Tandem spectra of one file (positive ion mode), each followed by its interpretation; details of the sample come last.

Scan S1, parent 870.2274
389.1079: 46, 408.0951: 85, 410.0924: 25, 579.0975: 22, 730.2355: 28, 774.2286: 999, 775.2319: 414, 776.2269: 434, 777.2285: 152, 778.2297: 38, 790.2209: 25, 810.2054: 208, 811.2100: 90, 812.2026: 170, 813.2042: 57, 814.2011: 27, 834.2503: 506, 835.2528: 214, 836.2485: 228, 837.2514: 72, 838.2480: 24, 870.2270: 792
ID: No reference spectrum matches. Formula: undetermined. Mass differences fit HCl to 834.2503, C2H4O2 to 810.2054. tR 219 s.

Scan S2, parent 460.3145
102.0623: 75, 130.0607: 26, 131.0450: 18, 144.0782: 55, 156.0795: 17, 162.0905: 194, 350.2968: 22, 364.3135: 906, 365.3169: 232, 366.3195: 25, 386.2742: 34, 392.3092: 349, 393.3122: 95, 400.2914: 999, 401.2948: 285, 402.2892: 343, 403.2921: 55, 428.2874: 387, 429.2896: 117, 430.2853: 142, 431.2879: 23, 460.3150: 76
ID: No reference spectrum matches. Formula: undetermined. Mass differences fit CH4O to 428.2874, C2H4O2 to 400.2914. tR 304 s.

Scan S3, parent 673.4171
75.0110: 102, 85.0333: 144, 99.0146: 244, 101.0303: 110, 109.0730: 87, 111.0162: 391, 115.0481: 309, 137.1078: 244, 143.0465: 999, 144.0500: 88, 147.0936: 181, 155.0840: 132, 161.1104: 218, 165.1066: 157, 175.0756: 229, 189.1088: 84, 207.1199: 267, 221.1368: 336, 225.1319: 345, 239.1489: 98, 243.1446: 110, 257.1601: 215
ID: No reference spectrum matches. Formula: undetermined. Low-mass fragments fit 137.1078 C8H13N2+. tR 249 s.

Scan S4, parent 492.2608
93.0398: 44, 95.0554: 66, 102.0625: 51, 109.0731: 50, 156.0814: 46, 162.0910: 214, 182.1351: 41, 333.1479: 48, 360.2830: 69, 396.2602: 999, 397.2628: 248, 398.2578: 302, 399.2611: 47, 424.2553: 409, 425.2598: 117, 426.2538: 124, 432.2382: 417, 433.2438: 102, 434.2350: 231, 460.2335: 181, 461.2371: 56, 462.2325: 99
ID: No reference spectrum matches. Formula: undetermined. Mass differences fit CH4O to 460.2335, C2H4O2 to 432.2382. tR 272 s.

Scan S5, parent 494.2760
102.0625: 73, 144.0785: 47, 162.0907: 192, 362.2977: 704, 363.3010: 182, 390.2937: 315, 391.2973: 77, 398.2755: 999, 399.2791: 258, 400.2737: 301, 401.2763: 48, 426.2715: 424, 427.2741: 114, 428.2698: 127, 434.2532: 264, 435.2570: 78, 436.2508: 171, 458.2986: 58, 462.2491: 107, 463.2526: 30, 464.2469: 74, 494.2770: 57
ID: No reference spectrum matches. Formula: undetermined. Mass differences fit CH4O to 462.2491, C2H4O2 to 434.2532. tR 277 s.

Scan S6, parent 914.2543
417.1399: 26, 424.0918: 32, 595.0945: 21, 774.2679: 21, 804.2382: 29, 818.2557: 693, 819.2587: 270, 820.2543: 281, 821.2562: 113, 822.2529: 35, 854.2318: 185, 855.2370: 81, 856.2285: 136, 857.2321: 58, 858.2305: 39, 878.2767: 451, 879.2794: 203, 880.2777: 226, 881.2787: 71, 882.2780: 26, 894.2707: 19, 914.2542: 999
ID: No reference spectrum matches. Formula: undetermined. Mass differences fit HCl to 878.2767, C2H4O2 to 854.2318. tR 189 s.

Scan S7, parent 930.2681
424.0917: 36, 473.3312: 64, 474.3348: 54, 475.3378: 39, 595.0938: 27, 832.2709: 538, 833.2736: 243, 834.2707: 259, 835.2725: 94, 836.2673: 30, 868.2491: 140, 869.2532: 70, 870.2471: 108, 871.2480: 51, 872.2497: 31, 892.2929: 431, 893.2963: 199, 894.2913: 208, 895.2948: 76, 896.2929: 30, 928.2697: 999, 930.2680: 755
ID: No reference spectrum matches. Formula: undetermined. Mass differences fit HCl to 894.2913, C2H4O2 to 870.2471. tR 206 s.

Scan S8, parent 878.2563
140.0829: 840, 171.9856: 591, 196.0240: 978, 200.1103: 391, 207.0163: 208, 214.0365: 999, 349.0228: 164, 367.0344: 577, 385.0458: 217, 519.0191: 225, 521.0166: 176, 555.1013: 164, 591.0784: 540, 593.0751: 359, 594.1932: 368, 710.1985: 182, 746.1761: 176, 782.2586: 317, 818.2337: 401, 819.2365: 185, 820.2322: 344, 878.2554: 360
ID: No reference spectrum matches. Formula: undetermined. Mass differences fit C2H4O2 to 818.2337. tR 167 s.

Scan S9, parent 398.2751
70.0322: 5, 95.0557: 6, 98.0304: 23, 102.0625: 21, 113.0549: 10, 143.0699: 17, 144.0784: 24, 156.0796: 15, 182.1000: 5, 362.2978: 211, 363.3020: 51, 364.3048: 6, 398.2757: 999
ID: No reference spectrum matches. Formula: undetermined. Mass differences fit HCl to 362.2978. Low-mass fragments fit 143.0699 C7H11O3+. tR 286 s.

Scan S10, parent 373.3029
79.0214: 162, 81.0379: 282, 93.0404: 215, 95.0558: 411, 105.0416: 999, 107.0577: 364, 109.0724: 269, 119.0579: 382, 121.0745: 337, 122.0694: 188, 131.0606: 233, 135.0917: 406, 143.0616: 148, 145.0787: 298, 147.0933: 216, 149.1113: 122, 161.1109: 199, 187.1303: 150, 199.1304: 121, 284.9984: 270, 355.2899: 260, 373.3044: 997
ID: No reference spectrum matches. Formula: undetermined. Low-mass fragments fit 135.0917 C8H11N2+, 131.0606 C8H7N2+. tR 322 s.

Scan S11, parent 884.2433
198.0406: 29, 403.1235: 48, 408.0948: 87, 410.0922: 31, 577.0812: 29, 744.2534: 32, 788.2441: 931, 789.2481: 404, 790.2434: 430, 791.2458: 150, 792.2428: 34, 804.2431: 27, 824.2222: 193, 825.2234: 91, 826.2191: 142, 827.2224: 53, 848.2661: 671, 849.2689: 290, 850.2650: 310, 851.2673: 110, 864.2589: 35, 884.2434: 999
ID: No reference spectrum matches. Formula: undetermined. Mass differences fit HCl to 848.2661, C2H4O2 to 824.2222. tR 235 s.

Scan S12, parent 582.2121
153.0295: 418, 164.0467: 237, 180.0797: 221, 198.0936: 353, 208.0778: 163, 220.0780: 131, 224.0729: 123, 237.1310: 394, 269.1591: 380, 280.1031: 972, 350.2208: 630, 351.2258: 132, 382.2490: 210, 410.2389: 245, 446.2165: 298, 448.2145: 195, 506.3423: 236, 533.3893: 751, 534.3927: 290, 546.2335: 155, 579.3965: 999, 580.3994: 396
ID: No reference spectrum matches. Formula: undetermined. Mass differences fit HCl to 546.2335. Low-mass fragments fit 153.0295 C6H5N2O3+. tR 232 s.

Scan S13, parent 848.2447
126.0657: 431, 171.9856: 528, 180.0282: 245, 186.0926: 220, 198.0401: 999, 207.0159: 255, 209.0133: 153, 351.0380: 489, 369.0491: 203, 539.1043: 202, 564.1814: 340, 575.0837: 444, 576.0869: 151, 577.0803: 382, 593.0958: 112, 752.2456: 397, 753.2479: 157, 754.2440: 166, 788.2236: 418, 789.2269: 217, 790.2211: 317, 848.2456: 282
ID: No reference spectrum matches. Formula: undetermined. Mass differences fit C2H4O2 to 788.2236. Low-mass fragments fit 126.0657 C5H8N3O+. tR 220 s.

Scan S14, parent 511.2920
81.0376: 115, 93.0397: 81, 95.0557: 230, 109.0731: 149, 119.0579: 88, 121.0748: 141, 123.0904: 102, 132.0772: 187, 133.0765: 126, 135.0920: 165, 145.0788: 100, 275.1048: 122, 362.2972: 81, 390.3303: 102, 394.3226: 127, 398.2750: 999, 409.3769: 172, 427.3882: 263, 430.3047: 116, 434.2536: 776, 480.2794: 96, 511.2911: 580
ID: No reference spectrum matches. Formula: undetermined. Low-mass fragments fit 135.0920 C8H11N2+, 133.0765 C8H9N2+. tR 324 s.

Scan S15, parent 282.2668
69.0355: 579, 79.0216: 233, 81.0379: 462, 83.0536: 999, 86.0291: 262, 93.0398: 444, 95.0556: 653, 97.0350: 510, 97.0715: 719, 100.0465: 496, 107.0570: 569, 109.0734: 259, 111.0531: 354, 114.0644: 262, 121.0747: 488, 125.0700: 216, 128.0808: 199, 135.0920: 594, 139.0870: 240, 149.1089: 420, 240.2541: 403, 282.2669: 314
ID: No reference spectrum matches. Formula: undetermined. tR 263 s.

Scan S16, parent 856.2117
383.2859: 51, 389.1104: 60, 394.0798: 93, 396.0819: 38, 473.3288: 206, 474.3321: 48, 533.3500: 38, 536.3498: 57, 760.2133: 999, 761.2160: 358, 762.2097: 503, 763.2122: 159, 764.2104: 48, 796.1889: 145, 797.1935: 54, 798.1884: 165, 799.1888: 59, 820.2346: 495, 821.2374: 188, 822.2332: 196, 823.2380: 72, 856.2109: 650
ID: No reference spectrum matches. Formula: undetermined. Mass differences fit HCl to 820.2346, C2H4O2 to 796.1889. tR 199 s.

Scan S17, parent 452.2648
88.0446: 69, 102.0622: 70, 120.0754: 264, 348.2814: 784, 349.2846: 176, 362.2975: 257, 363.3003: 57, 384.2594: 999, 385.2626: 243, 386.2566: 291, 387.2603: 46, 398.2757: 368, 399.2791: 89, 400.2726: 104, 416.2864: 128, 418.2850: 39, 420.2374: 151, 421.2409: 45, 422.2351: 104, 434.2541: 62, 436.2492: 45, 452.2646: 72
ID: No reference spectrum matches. Formula: undetermined. Mass differences fit CH4O to 420.2374, HCl to 416.2864. tR 233 s.

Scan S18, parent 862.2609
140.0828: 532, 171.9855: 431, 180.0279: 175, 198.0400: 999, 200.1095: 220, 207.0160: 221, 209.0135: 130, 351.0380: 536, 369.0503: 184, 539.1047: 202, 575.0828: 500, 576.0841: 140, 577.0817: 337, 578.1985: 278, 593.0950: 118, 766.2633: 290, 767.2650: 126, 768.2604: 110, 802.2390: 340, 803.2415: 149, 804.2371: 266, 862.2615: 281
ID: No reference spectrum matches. Formula: undetermined. Mass differences fit C2H4O2 to 802.2390. tR 236 s.

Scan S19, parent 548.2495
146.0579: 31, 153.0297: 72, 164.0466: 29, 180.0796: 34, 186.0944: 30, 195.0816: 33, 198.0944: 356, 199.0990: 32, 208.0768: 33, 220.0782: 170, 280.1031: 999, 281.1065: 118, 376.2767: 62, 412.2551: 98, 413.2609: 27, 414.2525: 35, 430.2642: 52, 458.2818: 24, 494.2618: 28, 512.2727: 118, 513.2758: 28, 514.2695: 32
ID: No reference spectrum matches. Formula: undetermined. Mass differences fit HCl to 512.2727. Low-mass fragments fit 153.0297 C6H5N2O3+. tR 214 s.

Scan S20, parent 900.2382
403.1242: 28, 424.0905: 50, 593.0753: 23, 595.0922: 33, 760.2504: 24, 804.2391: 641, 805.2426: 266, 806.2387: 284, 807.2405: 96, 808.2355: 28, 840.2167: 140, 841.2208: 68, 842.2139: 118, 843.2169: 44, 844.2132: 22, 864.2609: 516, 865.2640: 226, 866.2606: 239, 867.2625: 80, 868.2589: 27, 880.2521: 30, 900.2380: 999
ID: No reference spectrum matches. Formula: undetermined. Mass differences fit HCl to 864.2609, C2H4O2 to 840.2167. tR 163 s.

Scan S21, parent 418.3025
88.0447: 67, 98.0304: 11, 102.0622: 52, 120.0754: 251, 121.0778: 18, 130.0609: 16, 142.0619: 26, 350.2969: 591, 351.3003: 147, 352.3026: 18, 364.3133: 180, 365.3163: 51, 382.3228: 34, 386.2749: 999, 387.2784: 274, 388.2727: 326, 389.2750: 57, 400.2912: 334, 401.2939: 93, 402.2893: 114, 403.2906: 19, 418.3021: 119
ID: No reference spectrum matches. Formula: undetermined. Mass differences fit H2O to 400.2912, CH4O to 386.2749. tR 263 s.

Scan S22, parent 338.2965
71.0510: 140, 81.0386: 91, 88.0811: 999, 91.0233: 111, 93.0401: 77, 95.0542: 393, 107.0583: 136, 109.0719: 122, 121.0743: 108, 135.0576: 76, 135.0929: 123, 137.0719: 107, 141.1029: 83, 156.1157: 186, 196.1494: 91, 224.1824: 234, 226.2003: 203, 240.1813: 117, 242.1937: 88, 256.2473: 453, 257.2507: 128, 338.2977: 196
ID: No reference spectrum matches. Formula: undetermined. tR 198 s.

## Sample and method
Organism or sample type: Moorena bouillonii
Mass spectrometer: impact HD
Sample: material: cyanobacterial biomass; setting: Paracel Islands; shrimp association: shrimp; extract: dichloromethane-methanol (2:1); latitude and longitude as deposited: 16.85 N, 112.35 E
Project: Moorena bouillonii extracts
